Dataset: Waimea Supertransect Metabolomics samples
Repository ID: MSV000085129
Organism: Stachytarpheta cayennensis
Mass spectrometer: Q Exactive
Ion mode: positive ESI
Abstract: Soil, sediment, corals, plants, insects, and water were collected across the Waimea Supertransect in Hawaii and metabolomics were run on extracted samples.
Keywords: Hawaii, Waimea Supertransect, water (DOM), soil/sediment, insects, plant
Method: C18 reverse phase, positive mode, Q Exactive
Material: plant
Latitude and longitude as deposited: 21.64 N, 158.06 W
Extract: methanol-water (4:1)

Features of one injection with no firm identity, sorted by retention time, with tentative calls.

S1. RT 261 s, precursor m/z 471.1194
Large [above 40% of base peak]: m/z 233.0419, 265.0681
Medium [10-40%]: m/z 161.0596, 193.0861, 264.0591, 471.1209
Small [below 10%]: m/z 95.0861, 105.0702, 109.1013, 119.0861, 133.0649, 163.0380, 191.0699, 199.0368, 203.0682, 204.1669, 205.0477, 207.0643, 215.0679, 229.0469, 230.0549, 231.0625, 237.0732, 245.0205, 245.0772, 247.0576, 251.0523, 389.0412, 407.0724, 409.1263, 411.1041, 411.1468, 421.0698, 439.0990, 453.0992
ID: Ion C27H23N2O2S2+, likely [M+H]+ of C27H22N2O2S2; structure open.
Peak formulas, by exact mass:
- 471.1209 = C27H23N2O2S2+ precursor
- 265.0681 = C17H13OS+
- 245.0205 = C12H9N2S2+
- 205.0477 = C7H13N2OS2+
- 161.0596 = C10H9O2+
- 133.0649 = C9H9O+
- 105.0702 = C8H9+
Ranked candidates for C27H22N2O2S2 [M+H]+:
- COc1ccc(-c2csc(NC(=O)c3sc4ccccc4c3Cc3ccc(C)cc3)n2)cc1, p=39%
- not listed, p=61%

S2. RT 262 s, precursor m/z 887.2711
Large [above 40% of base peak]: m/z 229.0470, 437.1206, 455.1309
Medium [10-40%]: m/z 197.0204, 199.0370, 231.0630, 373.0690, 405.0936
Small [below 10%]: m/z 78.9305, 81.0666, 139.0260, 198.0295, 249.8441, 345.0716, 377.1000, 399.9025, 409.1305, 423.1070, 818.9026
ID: Tentative composition C44H48NaO18+.
Peak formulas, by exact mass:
- 455.1309 = C22H24NaO9+
- 437.1206 = C22H22NaO8+
- 377.1000 = C20H18NaO6+
- 373.0690 = C20H14NaO6+
- 231.0630 = C11H12NaO4+
- 229.0470 = C11H10NaO4+
- 199.0370 = C10H8NaO3+
- 197.0204 = C10H6NaO3+

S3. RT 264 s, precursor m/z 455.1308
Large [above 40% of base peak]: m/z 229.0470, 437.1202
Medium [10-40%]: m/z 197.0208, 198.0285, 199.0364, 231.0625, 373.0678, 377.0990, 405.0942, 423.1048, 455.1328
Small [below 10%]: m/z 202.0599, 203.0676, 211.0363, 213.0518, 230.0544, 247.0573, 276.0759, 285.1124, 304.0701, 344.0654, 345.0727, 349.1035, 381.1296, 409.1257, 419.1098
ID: Tentative composition C22H24NaO9+.
Peak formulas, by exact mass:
- 455.1328 = C22H24NaO9+ precursor
- 437.1202 = C22H22NaO8+ (H2O lost)
- 423.1048 = C21H20NaO8+ (CH4O lost)
- 409.1257 = C21H22NaO7+ (CH2O2 lost)
- 377.0990 = C20H18NaO6+ (C2H6O3 lost)
- 231.0625 = C11H12NaO4+
- 229.0470 = C11H10NaO4+
- 199.0364 = C10H8NaO3+
- 198.0285 = C10H7NaO3+•
- 197.0208 = C10H6NaO3+

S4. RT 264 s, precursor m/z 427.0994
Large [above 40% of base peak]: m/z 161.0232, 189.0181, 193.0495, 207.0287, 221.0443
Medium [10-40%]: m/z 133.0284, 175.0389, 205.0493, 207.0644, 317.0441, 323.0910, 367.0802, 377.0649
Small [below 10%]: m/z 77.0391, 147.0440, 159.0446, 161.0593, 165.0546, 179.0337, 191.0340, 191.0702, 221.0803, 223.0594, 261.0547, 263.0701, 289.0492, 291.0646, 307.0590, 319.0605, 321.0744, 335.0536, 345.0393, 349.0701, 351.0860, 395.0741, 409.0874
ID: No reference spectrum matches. Tentative formulas, best first: C20H20NaO9+, score 0.68. The first would be C20H20O9 as [M+Na]+. Assuming C20H20NaO9+: fragments: 395.0741 C19H16NaO8+, 367.0802 C18H16NaO7+, 335.0536 C17H12NaO6+, 323.0910 C19H15O5+, 291.0646 C18H11O4+, 263.0701 C17H11O3+, 221.0803 C12H13O4+, 221.0443 C11H9O5+, 207.0287 C10H7O5+, 205.0493 C11H9O4+, 193.0495 C10H9O4+, 191.0702 C11H11O3+, 175.0389 C10H7O3+, 165.0546 C9H9O3+, 161.0593 C10H9O2+, 161.0232 C9H5O3+, 147.0440 C9H7O2+, 133.0284 C8H5O2+. Neutral losses: C2H4O2 to 367.0802.

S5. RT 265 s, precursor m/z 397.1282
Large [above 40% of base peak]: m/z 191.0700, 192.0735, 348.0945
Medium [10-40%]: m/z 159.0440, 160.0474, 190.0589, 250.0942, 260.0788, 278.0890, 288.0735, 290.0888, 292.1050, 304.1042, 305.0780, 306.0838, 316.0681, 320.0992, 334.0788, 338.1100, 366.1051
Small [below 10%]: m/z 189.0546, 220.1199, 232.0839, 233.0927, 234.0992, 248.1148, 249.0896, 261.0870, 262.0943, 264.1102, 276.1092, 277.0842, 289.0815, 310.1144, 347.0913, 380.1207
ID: Ion formula C22H21O7+; adduct and structure open. This scan alone may not settle the call. Much of the strong signal is not assigned to this ion.

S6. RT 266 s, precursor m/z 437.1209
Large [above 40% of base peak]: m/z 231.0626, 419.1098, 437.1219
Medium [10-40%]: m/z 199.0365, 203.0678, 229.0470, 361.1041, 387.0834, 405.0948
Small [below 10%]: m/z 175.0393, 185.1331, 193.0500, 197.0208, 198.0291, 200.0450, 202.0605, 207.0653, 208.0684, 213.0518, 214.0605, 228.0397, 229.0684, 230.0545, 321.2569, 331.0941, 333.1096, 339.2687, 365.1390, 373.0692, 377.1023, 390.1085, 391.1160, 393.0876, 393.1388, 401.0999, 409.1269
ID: Ion C22H22NaO8+, likely [M+Na]+ of C22H22O8; structure open.
Peak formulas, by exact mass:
- 437.1219 = C22H22NaO8+ precursor
- 419.1098 = C22H20NaO7+ (H2O lost)
- 409.1269 = C21H22NaO7+ (CO lost)
- 405.0948 = C21H18NaO7+ (CH4O lost)
- 391.1160 = C21H20NaO6+ (CH2O2 lost)
- 361.1041 = C20H18NaO5+ (C2H4O3 lost)
- 231.0626 = C11H12NaO4+
- 229.0470 = C11H10NaO4+
- 213.0518 = C11H10NaO3+
- 207.0653 = C11H11O4+
- 203.0678 = C10H12NaO3+
- 199.0365 = C10H8NaO3+
- 197.0208 = C10H6NaO3+

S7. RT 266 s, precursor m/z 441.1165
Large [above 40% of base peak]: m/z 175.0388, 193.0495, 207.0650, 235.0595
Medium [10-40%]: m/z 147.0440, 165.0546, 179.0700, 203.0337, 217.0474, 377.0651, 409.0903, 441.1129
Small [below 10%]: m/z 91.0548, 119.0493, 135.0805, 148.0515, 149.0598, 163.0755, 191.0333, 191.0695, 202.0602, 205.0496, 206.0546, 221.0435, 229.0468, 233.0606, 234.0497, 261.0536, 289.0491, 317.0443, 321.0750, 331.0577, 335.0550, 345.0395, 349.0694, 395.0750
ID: Tentative composition C21H22NaO9+. This ion alone may not settle the call.
Peak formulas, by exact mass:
- 441.1129 = C21H22NaO9+ precursor
- 409.0903 = C20H18NaO8+ (CH4O lost)
- 349.0694 = C18H14NaO6+ (C3H8O3 lost)
- 321.0750 = C17H14NaO5+
- 217.0474 = C10H10NaO4+
- 207.0650 = C11H11O4+
- 203.0337 = C11H7O4+
- 193.0495 = C10H9O4+
- 179.0700 = C10H11O3+
- 175.0388 = C10H7O3+
- 165.0546 = C9H9O3+
- 147.0440 = C9H7O2+
- 135.0805 = C9H11O+
- 119.0493 = C8H7O+

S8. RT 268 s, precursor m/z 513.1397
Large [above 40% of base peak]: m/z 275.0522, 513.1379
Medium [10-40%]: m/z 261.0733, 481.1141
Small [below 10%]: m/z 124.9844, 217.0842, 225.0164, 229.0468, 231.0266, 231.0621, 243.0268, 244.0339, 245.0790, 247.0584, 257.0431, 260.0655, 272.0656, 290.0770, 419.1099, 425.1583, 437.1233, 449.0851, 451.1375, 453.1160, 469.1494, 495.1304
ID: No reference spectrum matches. Formula: undetermined. Neutral losses: H2O to 495.1304, CH4O to 481.1141.

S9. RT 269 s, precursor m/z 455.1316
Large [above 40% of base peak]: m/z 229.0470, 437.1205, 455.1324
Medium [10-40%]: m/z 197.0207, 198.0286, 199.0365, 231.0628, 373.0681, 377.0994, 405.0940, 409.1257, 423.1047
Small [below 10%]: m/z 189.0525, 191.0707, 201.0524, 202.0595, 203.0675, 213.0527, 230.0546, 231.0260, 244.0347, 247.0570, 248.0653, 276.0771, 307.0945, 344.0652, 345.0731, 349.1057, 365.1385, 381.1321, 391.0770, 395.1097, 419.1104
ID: Tentative composition C22H24NaO9+.
Peak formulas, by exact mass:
- 455.1324 = C22H24NaO9+ precursor
- 437.1205 = C22H22NaO8+ (H2O lost)
- 423.1047 = C21H20NaO8+ (CH4O lost)
- 409.1257 = C21H22NaO7+ (CH2O2 lost)
- 377.0994 = C20H18NaO6+ (C2H6O3 lost)
- 231.0628 = C11H12NaO4+
- 229.0470 = C11H10NaO4+
- 199.0365 = C10H8NaO3+
- 198.0286 = C10H7NaO3+•
- 197.0207 = C10H6NaO3+

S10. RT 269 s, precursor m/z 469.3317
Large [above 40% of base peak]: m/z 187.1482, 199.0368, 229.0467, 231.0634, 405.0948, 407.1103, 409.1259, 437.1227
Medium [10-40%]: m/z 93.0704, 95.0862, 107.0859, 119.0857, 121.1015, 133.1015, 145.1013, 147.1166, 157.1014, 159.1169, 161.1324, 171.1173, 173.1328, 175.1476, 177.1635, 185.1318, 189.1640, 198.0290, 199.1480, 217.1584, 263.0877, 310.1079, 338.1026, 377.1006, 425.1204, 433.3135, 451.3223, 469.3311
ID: Tentative composition C30H45O4+.

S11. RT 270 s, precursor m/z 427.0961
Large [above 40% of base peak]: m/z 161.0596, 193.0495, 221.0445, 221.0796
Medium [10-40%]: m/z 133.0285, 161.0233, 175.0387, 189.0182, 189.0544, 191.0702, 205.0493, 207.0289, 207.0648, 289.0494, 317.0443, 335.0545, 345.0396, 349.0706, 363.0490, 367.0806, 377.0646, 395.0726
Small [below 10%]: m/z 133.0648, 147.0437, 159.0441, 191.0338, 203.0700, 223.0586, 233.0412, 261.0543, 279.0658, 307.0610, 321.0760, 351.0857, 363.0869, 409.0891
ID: Likely calcium adduct ion: CaC14H27O10S+.

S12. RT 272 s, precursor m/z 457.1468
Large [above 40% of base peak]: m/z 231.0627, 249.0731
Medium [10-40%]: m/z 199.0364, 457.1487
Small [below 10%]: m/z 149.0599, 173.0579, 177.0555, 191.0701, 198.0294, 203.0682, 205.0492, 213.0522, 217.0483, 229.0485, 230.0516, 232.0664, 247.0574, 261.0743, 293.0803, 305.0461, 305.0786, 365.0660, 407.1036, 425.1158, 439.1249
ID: Ion C22H26NaO9+, likely [M+Na]+ of C22H26O9; structure open.
Peak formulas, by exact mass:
- 457.1487 = C22H26NaO9+ precursor
- 249.0731 = C11H14NaO5+
- 231.0627 = C11H12NaO4+
- 213.0522 = C11H10NaO3+
- 203.0682 = C10H12NaO3+
- 199.0364 = C10H8NaO3+

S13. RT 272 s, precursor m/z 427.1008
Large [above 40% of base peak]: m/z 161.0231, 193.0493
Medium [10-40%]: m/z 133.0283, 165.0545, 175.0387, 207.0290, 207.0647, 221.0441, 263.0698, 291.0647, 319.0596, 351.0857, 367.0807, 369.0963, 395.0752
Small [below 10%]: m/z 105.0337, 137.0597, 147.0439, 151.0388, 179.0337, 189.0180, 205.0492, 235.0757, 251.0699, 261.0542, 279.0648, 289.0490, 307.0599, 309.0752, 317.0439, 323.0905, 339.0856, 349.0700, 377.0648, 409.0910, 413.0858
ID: Tentative composition C22H19O9+. This scan alone may not settle the call.
Peak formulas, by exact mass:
- 413.0858 = C21H17O9+ (CH2 lost)
- 377.0648 = C21H13O7+ (CH6O2 lost)
- 369.0963 = C20H17O7+ (C2H2O2 lost)
- 367.0807 = C20H15O7+ (C2H4O2 lost)
- 351.0857 = C20H15O6+ (C2H4O3 lost)
- 319.0596 = C19H11O5+
- 291.0647 = C18H11O4+
- 263.0698 = C17H11O3+
- 251.0699 = C16H11O3+
- 235.0757 = C16H11O2+
- 221.0441 = C11H9O5+
- 207.0647 = C11H11O4+
- 207.0290 = C10H7O5+
- 193.0493 = C10H9O4+
- 179.0337 = C9H7O4+
- 175.0387 = C10H7O3+
- 165.0545 = C9H9O3+
- 161.0231 = C9H5O3+
- 151.0388 = C8H7O3+
- 147.0439 = C9H7O2+
- 133.0283 = C8H5O2+

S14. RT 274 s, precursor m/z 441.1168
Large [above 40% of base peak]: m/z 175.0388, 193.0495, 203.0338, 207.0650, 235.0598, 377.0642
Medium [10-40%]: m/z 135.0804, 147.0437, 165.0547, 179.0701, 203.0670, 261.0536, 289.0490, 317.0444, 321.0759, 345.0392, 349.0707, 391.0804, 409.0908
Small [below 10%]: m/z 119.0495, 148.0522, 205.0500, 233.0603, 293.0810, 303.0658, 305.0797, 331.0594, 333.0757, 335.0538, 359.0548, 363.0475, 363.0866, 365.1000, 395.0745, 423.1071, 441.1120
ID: Tentative composition C23H21O9+. The call may need more than this one scan.
Peak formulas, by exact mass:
- 423.1071 = C23H19O8+ (H2O lost)
- 391.0804 = C22H15O7+ (CH6O2 lost)
- 363.0866 = C21H15O6+ (C2H6O3 lost)
- 359.0548 = C21H11O6+ (C2H10O3 lost)
- 349.0707 = C20H13O6+ (C3H8O3 lost)
- 331.0594 = C20H11O5+
- 321.0759 = C19H13O5+
- 303.0658 = C19H11O4+
- 293.0810 = C18H13O4+
- 235.0598 = C12H11O5+
- 233.0603 = C16H9O2+
- 207.0650 = C11H11O4+
- 205.0500 = C11H9O4+
- 203.0338 = C11H7O4+
- 193.0495 = C10H9O4+
- 179.0701 = C10H11O3+
- 175.0388 = C10H7O3+
- 165.0547 = C9H9O3+
- 147.0437 = C9H7O2+
- 135.0804 = C9H11O+
- 119.0495 = C8H7O+

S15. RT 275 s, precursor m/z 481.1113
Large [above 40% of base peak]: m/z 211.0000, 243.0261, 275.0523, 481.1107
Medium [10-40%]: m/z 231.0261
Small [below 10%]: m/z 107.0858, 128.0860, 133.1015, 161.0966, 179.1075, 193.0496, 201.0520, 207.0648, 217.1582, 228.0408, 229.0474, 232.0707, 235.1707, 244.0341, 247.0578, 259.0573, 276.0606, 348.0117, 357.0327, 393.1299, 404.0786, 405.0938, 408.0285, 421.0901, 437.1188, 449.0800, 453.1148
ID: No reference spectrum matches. Tentative formulas, best first: C23H22NaO10+, score 0.16.
